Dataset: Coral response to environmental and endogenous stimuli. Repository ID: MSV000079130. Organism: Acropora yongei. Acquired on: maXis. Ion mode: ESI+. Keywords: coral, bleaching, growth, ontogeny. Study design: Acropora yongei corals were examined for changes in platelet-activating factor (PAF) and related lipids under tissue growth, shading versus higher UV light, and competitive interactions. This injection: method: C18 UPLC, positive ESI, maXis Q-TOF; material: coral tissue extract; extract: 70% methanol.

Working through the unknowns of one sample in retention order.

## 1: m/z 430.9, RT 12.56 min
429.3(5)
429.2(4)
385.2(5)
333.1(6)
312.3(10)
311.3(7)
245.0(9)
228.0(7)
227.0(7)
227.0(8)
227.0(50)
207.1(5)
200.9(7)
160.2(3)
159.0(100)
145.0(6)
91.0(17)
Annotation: Likely inorganic or metal-containing ion. Confidence 0.80.

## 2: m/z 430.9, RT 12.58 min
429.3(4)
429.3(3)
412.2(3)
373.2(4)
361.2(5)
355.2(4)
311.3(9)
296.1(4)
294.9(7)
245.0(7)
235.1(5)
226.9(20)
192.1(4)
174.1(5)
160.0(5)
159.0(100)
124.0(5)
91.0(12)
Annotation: Likely inorganic or metal-containing ion. Confidence 0.80.

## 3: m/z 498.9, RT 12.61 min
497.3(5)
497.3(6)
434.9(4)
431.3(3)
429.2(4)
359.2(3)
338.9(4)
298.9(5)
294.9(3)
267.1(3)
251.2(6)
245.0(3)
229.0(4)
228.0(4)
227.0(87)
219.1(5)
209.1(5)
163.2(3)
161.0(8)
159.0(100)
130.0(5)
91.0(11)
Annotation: Likely inorganic or metal-containing ion. Confidence 0.80.

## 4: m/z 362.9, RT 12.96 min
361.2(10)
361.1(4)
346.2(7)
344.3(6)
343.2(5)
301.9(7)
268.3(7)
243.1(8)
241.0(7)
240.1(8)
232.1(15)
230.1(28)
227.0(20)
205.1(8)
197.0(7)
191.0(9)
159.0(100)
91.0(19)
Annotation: Likely inorganic or metal-containing ion. Confidence 0.80.

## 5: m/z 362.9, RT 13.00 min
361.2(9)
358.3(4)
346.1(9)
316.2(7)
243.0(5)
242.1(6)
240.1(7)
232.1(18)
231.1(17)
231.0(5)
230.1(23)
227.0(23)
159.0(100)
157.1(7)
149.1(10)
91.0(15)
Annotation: Likely inorganic or metal-containing ion. This scan alone may not settle the call. Confidence 0.78.

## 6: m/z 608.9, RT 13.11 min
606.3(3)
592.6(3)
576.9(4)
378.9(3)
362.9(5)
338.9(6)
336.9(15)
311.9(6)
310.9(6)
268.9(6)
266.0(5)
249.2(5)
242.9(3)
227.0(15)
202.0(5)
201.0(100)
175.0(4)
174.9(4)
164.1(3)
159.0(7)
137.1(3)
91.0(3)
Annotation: Likely inorganic or metal-containing ion. This scan alone may not settle the call. Confidence 0.78.

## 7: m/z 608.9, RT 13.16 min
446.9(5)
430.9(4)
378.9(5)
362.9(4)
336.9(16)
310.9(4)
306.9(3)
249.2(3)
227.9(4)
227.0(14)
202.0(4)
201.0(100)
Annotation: Likely inorganic or metal-containing ion. Confidence 0.80.

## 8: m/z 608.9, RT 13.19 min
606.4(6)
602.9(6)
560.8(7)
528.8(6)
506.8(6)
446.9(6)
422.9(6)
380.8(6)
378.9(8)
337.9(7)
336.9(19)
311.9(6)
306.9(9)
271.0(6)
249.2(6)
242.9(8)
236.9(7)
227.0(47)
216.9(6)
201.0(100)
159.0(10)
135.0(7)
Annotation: Likely inorganic or metal-containing ion. This scan alone may not settle the call. Confidence 0.78.
